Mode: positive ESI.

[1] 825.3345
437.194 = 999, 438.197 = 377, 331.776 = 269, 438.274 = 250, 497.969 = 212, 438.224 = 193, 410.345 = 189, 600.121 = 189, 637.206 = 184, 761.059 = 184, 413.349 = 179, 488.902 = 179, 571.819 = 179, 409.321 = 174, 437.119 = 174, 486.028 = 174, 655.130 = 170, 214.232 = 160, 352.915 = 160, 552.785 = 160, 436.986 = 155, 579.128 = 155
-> Ion formula probably C48H46N6NaO6+. This ion alone may not settle the call. Elutes at 323 s.

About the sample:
Acquired on: maXis
Study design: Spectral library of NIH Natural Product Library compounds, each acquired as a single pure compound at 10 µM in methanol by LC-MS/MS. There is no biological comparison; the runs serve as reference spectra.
Sample metadata: method: Bruker maXis qTOF, positive ESI, C18 reversed phase LC-MS/MS; run type: standard; material: natural product library compound MLS000863638
Dataset: NIH Natural Products Library
